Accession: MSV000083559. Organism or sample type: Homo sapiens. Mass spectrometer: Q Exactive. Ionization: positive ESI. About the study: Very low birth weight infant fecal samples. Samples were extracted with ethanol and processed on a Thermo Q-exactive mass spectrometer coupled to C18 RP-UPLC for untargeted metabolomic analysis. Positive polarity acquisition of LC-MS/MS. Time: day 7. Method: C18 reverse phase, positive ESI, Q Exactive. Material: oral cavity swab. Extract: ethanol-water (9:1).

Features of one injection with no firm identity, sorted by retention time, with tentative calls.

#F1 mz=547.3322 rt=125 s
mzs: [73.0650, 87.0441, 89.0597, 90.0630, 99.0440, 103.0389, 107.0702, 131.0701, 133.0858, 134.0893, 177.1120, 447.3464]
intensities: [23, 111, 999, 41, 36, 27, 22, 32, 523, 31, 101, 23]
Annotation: Likely dodecaethylene glycol, OCCOCCOCCOCCOCCOCCOCCOCCOCCOCCOCCOCCO (C24H50O13, [M+H]+). Estimated probability 0.84.
Possible structures for C24H50O13 [M+H]+ (probability): dodecaethylene glycol, OCCOCCOCCOCCOCCOCCOCCOCCOCCOCCOCCOCCO 0.84 | not listed 0.16

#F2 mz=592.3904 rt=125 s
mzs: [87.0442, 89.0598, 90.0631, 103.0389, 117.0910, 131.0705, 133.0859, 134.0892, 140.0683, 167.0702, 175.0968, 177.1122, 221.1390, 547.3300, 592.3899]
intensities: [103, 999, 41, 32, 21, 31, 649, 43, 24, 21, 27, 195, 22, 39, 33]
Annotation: Likely formula C26H54O13 ([M+NH4]+, ion C26H58NO13+). Estimated probability 0.77.
Possible structures for C26H54O13 [M+NH4]+ (probability): CCOCCOCCOCCOCCOCCOCCOCCOCCOCCOCCOCCOCCO 0.43 | OCCOCCOCCOCCOCCOCCCCOCCOCCOCCOCCOCCOCCO 0.05 | not listed 0.52

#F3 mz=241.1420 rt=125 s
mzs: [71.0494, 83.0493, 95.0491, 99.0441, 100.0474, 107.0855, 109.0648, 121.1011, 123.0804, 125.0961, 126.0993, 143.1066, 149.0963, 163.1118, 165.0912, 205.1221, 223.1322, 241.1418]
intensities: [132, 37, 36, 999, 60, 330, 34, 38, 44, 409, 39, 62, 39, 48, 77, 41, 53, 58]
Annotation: Likely formula C13H20O4 ([M+H]+, ion C13H21O4+). Estimated probability 0.85.
Possible structures for C13H20O4 [M+H]+ (probability): 6,6-dimethylundecane-2,5,7,10-tetrone, CC(=O)CCC(=O)C(C)(C)C(=O)CCC(C)=O (in silico) 0.13 | tridecane-2,5,9,12-tetrone, CC(=O)CCC(=O)CCCC(=O)CCC(C)=O 0.08 | CC12CCC3(OO1)C(C)(C)CCC(=O)C3(C)O2 0.03 | not listed 0.76

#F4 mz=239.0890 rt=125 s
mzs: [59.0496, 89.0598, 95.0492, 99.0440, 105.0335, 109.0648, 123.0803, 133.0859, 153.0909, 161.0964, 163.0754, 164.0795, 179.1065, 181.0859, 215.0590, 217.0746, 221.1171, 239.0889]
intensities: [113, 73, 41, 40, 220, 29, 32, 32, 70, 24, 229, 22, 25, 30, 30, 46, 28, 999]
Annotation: Tentative composition C10H16NaO5+. This spectrum alone may not be enough to confirm it. Estimated probability 0.73.

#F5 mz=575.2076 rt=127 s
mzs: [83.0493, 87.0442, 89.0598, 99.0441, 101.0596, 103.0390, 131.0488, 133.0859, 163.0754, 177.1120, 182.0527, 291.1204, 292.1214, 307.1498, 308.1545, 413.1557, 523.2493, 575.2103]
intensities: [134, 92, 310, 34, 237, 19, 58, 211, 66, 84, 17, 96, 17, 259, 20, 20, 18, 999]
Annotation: Tentatively Lyoniside, COc1cc(C2c3c(cc(OC)c(O)c3OC)CC(CO)C2COC2OCC(O)C(O)C2O)cc(OC)c1O or a related isomer (C27H36O12, [M+Na]+). Estimated probability 0.59.
Possible structures for C27H36O12 [M+Na]+ (probability): Lyoniside, COc1cc(C2c3c(cc(OC)c(O)c3OC)CC(CO)C2COC2OCC(O)C(O)C2O)cc(OC)c1O 0.18 | not listed 0.82

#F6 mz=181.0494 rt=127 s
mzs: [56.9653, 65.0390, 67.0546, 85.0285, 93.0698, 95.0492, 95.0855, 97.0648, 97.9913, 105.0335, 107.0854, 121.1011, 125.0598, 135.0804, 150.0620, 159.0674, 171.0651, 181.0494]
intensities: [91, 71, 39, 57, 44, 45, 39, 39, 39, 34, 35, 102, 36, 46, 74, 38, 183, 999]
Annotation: The ion is C9H9O4+.

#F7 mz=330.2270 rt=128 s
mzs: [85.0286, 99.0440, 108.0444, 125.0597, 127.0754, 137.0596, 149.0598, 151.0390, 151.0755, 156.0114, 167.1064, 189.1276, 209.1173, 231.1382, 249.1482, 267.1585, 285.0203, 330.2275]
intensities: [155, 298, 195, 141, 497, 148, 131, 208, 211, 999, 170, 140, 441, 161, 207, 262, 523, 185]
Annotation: Tentative composition C17H32NO5+. This scan alone may not settle the call. Estimated probability 0.68.

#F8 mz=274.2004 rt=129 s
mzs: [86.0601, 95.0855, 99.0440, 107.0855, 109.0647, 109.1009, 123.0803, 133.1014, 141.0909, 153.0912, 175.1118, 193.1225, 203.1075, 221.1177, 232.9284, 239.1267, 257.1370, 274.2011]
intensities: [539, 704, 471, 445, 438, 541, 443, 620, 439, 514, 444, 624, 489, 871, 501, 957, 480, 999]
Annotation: Tentative composition C14H28NO4+. This scan alone may not settle the call. Estimated probability 0.86.

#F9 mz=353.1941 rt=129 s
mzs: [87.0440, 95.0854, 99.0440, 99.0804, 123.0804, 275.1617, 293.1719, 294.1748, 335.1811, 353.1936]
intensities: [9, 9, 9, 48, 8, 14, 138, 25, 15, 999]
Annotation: Tentative composition C17H30NaO6+. Estimated probability 0.85.

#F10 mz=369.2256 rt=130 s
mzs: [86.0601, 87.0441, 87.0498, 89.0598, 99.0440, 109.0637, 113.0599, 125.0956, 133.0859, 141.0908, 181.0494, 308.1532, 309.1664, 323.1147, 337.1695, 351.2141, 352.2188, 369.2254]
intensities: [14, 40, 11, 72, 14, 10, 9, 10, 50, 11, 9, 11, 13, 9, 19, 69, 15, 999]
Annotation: Likely formula C20H32O6 ([M+H]+, ion C20H33O6+). This scan alone may not settle the call. Estimated probability 0.72.

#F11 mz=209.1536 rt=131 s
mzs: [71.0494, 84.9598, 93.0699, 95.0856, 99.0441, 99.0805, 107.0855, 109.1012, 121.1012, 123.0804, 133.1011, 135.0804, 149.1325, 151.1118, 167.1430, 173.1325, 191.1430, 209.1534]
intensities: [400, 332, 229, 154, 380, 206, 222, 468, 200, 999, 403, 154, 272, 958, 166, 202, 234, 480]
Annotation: Likely formula C13H20O2 ([M+H]+, ion C13H21O2+). Estimated probability 0.80.
Possible structures for C13H20O2 [M+H]+ (probability): CC(=O)C=CC12OC1(C)CCCC2(C)C 0.13 | 3,5,5-trimethyl-4-(3-oxobutyl)cyclohex-2-en-1-one, CC(=O)CCC1C(C)=CC(=O)CC1(C)C 0.09 | not listed 0.78

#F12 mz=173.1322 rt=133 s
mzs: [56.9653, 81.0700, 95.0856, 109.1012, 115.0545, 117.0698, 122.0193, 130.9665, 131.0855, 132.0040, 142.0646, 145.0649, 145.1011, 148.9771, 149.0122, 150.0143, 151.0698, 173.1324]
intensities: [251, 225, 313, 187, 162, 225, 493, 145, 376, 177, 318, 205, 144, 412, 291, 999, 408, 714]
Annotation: The ion is C13H17+. This scan alone may not settle the call. Much of the strong signal is not assigned to this ion.

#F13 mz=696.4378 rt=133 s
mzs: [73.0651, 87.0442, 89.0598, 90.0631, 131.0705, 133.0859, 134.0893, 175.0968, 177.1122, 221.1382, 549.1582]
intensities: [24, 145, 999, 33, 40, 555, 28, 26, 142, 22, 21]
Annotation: Likely HO-PEG15-OH, OCCOCCOCCOCCOCCOCCOCCOCCOCCOCCOCCOCCOCCOCCOCCO (C30H62O16, [M+NH4]+). Estimated probability 0.89.
Possible structures for C30H62O16 [M+NH4]+ (probability): HO-PEG15-OH, OCCOCCOCCOCCOCCOCCOCCOCCOCCOCCOCCOCCOCCOCCOCCO 0.89 | not listed 0.11

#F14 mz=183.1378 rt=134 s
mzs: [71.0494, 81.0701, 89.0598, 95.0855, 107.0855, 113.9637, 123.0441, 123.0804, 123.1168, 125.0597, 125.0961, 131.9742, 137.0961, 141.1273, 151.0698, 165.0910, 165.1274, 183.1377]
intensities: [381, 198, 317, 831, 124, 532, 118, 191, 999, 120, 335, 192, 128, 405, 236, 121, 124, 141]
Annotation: Likely formula C11H18O2 ([M+H]+, ion C11H19O2+). Estimated probability 0.86.

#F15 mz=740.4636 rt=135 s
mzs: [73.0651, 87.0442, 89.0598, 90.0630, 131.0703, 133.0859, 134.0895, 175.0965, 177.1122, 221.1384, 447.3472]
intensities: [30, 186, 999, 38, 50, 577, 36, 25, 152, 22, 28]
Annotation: Likely HO-PEG16-OH, OCCOCCOCCOCCOCCOCCOCCOCCOCCOCCOCCOCCOCCOCCOCCOCCO (C32H66O17, [M+NH4]+). Class: Organooxygen compounds. Estimated probability 0.84.
Possible structures for C32H66O17 [M+NH4]+ (probability): HO-PEG16-OH, OCCOCCOCCOCCOCCOCCOCCOCCOCCOCCOCCOCCOCCOCCOCCOCCO 0.84 | not listed 0.16

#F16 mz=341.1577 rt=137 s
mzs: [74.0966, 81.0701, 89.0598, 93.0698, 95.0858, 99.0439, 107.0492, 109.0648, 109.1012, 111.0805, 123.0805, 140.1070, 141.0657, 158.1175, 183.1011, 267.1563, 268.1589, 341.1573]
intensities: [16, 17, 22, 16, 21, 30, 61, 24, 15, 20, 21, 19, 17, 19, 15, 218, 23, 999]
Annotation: Tentative composition C15H26NaO7+. This ion alone may not settle the call. Estimated probability 0.81.

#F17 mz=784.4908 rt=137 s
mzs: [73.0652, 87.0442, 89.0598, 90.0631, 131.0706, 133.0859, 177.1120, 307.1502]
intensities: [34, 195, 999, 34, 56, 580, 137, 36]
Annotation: Likely HO-PEG17-OH, OCCOCCOCCOCCOCCOCCOCCOCCOCCOCCOCCOCCOCCOCCOCCOCCOCCO (C34H70O18, [M+NH4]+). Estimated probability 0.87.
Possible structures for C34H70O18 [M+NH4]+ (probability): HO-PEG17-OH, OCCOCCOCCOCCOCCOCCOCCOCCOCCOCCOCCOCCOCCOCCOCCOCCOCCO 0.87 | not listed 0.13

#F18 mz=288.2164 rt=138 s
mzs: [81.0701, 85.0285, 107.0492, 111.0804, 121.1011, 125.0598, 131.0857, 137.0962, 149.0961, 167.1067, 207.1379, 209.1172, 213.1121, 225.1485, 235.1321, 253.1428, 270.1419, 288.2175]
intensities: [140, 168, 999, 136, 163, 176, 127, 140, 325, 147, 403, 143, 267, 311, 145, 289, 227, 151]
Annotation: Tentative composition C15H30NO4+. This scan alone may not settle the call. Estimated probability 0.88.

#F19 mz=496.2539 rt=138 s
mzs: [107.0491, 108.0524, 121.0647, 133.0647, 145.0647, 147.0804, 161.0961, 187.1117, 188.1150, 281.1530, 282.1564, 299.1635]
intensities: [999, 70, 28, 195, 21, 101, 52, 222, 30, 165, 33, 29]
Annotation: Tentatively OCC1OC(OC(CCc2ccc(O)cc2)CC(O)CCc2ccc(O)cc2)C(O)C(O)C1O or a related isomer (C25H34O9, [M+NH4]+). Estimated probability 0.52.
Possible structures for C25H34O9 [M+NH4]+ (probability): OCC1OC(OC(CCc2ccc(O)cc2)CC(O)CCc2ccc(O)cc2)C(O)C(O)C1O 0.52 | OCC1OC(OC(CCc2ccc(O)cc2)C(O)CCCc2ccc(O)cc2)C(O)C(O)C1O 0.06 | not listed 0.42

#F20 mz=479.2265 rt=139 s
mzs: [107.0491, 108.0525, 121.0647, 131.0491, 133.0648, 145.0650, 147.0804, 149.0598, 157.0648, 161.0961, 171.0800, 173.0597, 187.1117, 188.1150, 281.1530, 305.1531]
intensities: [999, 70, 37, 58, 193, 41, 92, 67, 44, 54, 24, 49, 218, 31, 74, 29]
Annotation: Tentatively OCC1OC(OC(CCc2ccc(O)cc2)CC(O)CCc2ccc(O)cc2)C(O)C(O)C1O or a related isomer (C25H34O9, [M+H]+). Estimated probability 0.60.
Possible structures for C25H34O9 [M+H]+ (probability): OCC1OC(OC(CCc2ccc(O)cc2)CC(O)CCc2ccc(O)cc2)C(O)C(O)C1O 0.60 | OCC1OC(OC(CCCCc2ccc(O)c(O)c2)CCc2ccc(O)cc2)C(O)C(O)C1O 0.05 | not listed 0.35

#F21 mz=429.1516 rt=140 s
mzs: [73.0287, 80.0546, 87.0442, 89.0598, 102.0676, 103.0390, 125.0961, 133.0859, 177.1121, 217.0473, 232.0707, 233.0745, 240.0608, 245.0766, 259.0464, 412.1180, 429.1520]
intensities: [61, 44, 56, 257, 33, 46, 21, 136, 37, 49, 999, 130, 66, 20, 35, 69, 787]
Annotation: Likely formula C21H26O8 ([M+Na]+, ion C21H26NaO8+). Estimated probability 0.85.
Possible structures for C21H26O8 [M+Na]+ (probability): COc1cc(C(O)C(CO)Oc2c(OC)cc(C=CCO)cc2OC)ccc1O 0.47 | not listed 0.53

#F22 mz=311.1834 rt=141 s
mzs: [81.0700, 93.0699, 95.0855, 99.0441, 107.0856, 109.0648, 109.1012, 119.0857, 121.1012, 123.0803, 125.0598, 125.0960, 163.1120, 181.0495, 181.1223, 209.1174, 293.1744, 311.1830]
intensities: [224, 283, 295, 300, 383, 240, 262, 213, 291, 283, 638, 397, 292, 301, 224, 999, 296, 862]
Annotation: Neutral losses: H2O to 293.1744. Low-mass fragments fit 121.1012 C9H13+, 107.0856 C8H11+, 95.0855 C7H11+.

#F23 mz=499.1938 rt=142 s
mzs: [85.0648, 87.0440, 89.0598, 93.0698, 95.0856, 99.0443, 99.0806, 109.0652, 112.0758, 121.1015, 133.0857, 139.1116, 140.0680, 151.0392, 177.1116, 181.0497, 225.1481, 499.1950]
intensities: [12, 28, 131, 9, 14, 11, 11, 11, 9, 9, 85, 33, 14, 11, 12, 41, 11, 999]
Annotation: Likely formula C25H32O9 ([M+Na]+, ion C25H32NaO9+). This ion alone may not settle the call. Estimated probability 0.88.

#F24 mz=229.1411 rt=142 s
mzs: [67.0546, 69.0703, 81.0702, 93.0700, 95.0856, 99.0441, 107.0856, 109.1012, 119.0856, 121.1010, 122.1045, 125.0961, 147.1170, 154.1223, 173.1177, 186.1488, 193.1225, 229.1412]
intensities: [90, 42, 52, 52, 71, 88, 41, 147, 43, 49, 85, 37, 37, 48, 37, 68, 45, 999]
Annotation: Likely Triethylene glycol monobutyl ether, CCCCOCCOCCOCCO (C10H22O4, [M+Na]+). This ion alone may not settle the call. Estimated probability 0.71.

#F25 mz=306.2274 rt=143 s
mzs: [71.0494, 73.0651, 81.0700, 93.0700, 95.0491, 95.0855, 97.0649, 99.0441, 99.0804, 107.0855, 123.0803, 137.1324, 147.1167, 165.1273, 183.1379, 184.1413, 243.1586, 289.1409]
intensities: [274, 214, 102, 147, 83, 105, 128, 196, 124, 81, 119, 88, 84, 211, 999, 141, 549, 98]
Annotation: Tentative composition C15H32NO5+. This ion alone may not settle the call. Estimated probability 0.53.
